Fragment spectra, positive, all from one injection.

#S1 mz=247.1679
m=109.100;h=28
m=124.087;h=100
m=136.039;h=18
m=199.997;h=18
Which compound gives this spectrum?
Ion formula probably C12H19N6+. This scan alone may not settle the call. Elutes at 9.7 min.
Peak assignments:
109.100 = C8H13+
124.087 = C6H10N3+

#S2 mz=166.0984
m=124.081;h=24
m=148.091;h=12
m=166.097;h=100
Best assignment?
Ion formula probably C8H12N3O+. This scan alone may not settle the call. Elutes at 8.6 min.

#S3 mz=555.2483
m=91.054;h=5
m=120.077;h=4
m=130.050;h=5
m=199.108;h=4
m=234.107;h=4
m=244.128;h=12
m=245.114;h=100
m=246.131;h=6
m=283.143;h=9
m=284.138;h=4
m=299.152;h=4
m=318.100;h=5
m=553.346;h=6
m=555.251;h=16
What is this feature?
C28H35N4O8+; most likely C28H34N4O8 as [M+H]+. No structure assigned. Elutes at 2.4 min.
Ranked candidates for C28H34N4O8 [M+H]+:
NC(Cc1ccccc1)C(=O)NC(Cc1ccc(O)cc1)C(=O)N1CCCC1C(=O)NC(CCC(=O)O)C(=O)O (in silico) (20%)
NC(Cc1ccc(O)cc1)C(=O)NC(Cc1ccccc1)C(=O)N1CCCC1C(=O)NC(CCC(=O)O)C(=O)O (in silico) (3%)
none of these (77%)
Peak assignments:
91.054 = C7H7+
130.050 = C5H8NO3+
234.107 = C8H16N3O5+
244.128 = C10H18N3O4+
246.131 = C11H20NO5+
283.143 = C17H19N2O2+

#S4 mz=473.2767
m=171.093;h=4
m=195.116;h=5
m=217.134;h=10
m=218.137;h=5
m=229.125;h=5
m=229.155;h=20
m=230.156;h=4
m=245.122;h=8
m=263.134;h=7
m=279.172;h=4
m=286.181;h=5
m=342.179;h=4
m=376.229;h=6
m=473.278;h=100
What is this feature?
C25H37N4O5+; most likely C25H36N4O5 as [M+H]+. No structure assigned. This scan alone may not settle the call. Elutes at 3.1 min.
Ranked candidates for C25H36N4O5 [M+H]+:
CCC(C)C(NC(=O)C1CCCN1C(=O)C(Cc1ccccc1)NC(=O)C1CCCN1)C(=O)O (in silico) (15%)
CC(C)CC(NC(=O)C1CCCN1C(=O)C(Cc1ccccc1)NC(=O)C1CCCN1)C(=O)O (in silico) (3%)
none of these (82%)
Peak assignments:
171.093 = C11H11N2+
195.116 = C15H15+
217.134 = C13H17N2O+
229.155 = C11H21N2O3+
245.122 = C9H17N4O4+
263.134 = C9H19N4O5+
286.181 = C18H24NO2+
342.179 = C19H24N3O3+
473.278 = precursor

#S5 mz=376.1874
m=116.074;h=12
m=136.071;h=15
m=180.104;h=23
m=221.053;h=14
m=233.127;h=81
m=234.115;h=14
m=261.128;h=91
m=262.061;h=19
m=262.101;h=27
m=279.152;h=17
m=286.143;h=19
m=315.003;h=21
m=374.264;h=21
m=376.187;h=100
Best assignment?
Tentatively Pro-Tyr-Pro, O=C(NC(Cc1ccc(O)cc1)C(=O)N1CCCC1C(=O)O)C1CCCN1 or a related isomer (C19H25N3O5, [M+H]+). This scan alone may not settle the call. Elutes at 1.9 min.
Ranked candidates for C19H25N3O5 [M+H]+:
Pro-Tyr-Pro, O=C(NC(Cc1ccc(O)cc1)C(=O)N1CCCC1C(=O)O)C1CCCN1 (69%)
none of these (31%)
Peak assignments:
136.071 = C3H10N3O3+
221.053 = C10H9N2O4+
233.127 = C13H17N2O2+
286.143 = C17H20NO3+ (loss of C2H6N2O2)
376.187 = precursor

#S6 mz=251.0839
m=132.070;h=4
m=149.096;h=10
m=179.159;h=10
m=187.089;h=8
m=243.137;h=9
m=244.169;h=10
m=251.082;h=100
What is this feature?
Ion formula probably C10H16N2NaO2S+. This ion alone may not settle the call. Elutes at 2.2 min.

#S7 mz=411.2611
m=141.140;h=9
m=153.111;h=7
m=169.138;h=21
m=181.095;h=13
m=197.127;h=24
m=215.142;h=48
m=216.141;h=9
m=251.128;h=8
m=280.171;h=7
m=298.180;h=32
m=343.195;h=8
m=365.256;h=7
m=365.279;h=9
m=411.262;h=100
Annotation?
C20H35N4O5+; most likely C20H34N4O5 as [M+H]+. No structure assigned. This scan alone may not settle the call. Elutes at 2.6 min.
Peak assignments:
141.140 = C8H17N2+
153.111 = C7H13N4+
181.095 = C9H13N2O2+
197.127 = C10H17N2O2+
215.142 = C15H19O+
251.128 = C14H19O4+
280.171 = C19H22NO+
298.180 = C19H24NO2+
343.195 = C15H27N4O5+ (loss of C5H8)
365.256 = C19H33N4O3+ (loss of CH2O2)
411.262 = precursor

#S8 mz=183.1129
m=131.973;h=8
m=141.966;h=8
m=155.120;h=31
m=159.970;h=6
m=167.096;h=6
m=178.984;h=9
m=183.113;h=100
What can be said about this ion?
Ion formula C9H15N2O2+; adduct and structure open. This scan alone may not settle the call. Elutes at 2.4 min.

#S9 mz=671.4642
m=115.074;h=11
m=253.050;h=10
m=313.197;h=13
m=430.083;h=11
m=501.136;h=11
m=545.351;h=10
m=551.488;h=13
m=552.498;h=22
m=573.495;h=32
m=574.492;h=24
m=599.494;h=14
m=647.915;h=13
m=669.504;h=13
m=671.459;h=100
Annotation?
Ion formula probably C37H68O8P+. Elutes at 8.7 min.

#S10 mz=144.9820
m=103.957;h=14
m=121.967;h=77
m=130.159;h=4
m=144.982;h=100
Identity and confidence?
Ion formula probably C5H2N2NaS+. This scan alone may not settle the call. Elutes at 8.0 min.

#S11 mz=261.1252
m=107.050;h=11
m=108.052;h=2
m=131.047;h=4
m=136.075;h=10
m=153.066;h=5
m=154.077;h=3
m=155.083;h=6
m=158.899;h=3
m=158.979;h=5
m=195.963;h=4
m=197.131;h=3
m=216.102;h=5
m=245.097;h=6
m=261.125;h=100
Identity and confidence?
Tentatively cyclo(tyrosyl-prolyl), O=C1NC(Cc2ccc(O)cc2)C(=O)N2CCCC12 or a related isomer (C14H16N2O3, [M+H]+). Elutes at 1.8 min.
Ranked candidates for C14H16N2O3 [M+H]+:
cyclo(tyrosyl-prolyl), O=C1NC(Cc2ccc(O)cc2)C(=O)N2CCCC12 (33%)
none of these (67%)
Peak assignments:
107.050 = C7H7O+
131.047 = C9H7O+
136.075 = C8H10NO+
153.066 = C7H9N2O2+
216.102 = C13H14NO2+ (loss of CH3NO)
261.125 = precursor

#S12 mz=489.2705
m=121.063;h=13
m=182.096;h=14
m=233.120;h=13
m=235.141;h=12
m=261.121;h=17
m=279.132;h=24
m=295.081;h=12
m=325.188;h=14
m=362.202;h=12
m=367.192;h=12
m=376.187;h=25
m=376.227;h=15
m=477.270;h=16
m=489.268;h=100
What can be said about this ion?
Tentatively CC(C)CC(N)C(=O)N1CCCC1C(=O)NC(Cc1ccc(O)cc1)C(=O)N1CCCC1C(=O)O or a related isomer (C25H36N4O6, [M+H]+). This scan alone may not settle the call. Elutes at 2.6 min.
Ranked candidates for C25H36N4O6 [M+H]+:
CC(C)CC(N)C(=O)N1CCCC1C(=O)NC(Cc1ccc(O)cc1)C(=O)N1CCCC1C(=O)O (27%)
CCC(C)C(N)C(=O)N1CCCC1C(=O)NC(Cc1ccc(O)cc1)C(=O)N1CCCC1C(=O)O (in silico) (4%)
none of these (69%)
Peak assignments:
121.063 = C8H9O+
182.096 = C13H12N+
362.202 = C19H28N3O4+
489.268 = precursor

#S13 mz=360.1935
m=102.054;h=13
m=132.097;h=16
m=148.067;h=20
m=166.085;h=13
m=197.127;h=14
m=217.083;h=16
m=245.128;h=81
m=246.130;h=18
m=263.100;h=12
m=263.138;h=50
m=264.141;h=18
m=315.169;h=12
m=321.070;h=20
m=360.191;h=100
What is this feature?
C19H26N3O4+; most likely C19H25N3O4 as [M+H]+. No structure assigned. This scan alone may not settle the call. Elutes at 2.3 min.
Ranked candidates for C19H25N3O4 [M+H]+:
Pro-Phe-Pro, O=C(NC(Cc1ccccc1)C(=O)N1CCCC1C(=O)O)C1CCCN1 (28%)
Phe-Pro-Pro, NC(Cc1ccccc1)C(=O)N1CCCC1C(=O)N1CCCC1C(=O)O (3%)
Pro-Pro-Phe, O=C(O)C(Cc1ccccc1)NC(=O)C1CCCN1C(=O)C1CCCN1 (3%)
none of these (66%)
Peak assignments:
102.054 = C4H8NO2+
166.085 = C9H12NO2+
197.127 = C10H17N2O2+
245.128 = C14H17N2O2+
263.100 = C13H15N2O4+ (loss of C6H11N)
263.138 = C14H19N2O3+ (loss of C5H7NO)
315.169 = C18H23N2O3+ (loss of CH3NO)
360.191 = precursor

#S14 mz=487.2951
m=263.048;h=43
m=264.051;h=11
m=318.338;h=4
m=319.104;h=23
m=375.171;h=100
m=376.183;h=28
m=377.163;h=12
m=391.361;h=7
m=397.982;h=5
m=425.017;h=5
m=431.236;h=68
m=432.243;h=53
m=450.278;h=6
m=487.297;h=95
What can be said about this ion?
[M+H]+ of C29H43O4P; best candidate, uncertain: CC(C)(C)c1cc2c(c(C(C)(C)C)c1)OP(=O)(O)Oc1c(cc(C(C)(C)C)cc1C(C)(C)C)C2. Elutes at 6.8 min.
Ranked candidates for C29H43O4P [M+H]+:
CC(C)(C)c1cc2c(c(C(C)(C)C)c1)OP(=O)(O)Oc1c(cc(C(C)(C)C)cc1C(C)(C)C)C2 (54%)
COP1(=O)Oc2c(cc(C(C)(C)C)cc2C(C)(C)C)-c2cc(C(C)(C)C)cc(C(C)(C)C)c2O1 (3%)
CC(C)(C)c1cc(C(C)(C)C)c2cc1Cc1cc(c(C(C)(C)C)cc1C(C)(C)C)OP(=O)(O)O2 (3%)
none of these (40%)
Peak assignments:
375.171 = C21H28O4P+
431.236 = C25H36O4P+ (loss of C4H8)
487.297 = precursor

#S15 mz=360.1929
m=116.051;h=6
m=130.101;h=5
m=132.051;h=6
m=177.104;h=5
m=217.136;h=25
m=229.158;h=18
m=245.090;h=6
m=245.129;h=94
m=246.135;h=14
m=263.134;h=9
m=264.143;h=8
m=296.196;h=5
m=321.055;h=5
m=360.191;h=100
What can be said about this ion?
Tentatively Pro-Phe-Pro, O=C(NC(Cc1ccccc1)C(=O)N1CCCC1C(=O)O)C1CCCN1 or a related isomer (C19H25N3O4, [M+H]+). Elutes at 2.4 min.
Ranked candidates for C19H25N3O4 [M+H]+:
Pro-Phe-Pro, O=C(NC(Cc1ccccc1)C(=O)N1CCCC1C(=O)O)C1CCCN1 (67%)
Phe-Pro-Pro, NC(Cc1ccccc1)C(=O)N1CCCC1C(=O)N1CCCC1C(=O)O (8%)
none of these (25%)
Peak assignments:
229.158 = C16H21O+
245.090 = C13H13N2O3+
245.129 = C14H17N2O2+
360.191 = precursor

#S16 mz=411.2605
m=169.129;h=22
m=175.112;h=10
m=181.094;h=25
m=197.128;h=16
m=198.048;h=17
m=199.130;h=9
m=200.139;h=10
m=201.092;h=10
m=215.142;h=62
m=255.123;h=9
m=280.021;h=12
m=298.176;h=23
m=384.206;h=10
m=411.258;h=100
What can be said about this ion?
C20H35N4O5+; most likely C20H34N4O5 as [M+H]+. No structure assigned. This scan alone may not settle the call. Elutes at 2.6 min.
Peak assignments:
175.112 = C12H15O+
197.128 = C10H17N2O2+
200.139 = C9H18N3O2+
201.092 = C13H13O2+
215.142 = C15H19O+
255.123 = C13H19O5+
298.176 = C14H24N3O4+
411.258 = precursor

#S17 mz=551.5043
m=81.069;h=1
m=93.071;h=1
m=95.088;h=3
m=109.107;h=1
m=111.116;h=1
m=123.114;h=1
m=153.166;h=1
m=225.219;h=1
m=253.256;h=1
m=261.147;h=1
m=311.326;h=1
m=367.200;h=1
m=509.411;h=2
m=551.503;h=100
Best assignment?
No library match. No formula scored well. Fragments with one fitting formula: 111.116 C8H15+, 93.071 C7H9+. Elutes at 9.4 min.

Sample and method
Source: Staphylococcus aureus
MS platform: maXis
Study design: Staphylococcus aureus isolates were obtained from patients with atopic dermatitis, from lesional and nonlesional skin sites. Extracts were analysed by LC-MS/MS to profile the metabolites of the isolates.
Material: bacterial isolate extract
Clinical group: atopic dermatitis
Extract: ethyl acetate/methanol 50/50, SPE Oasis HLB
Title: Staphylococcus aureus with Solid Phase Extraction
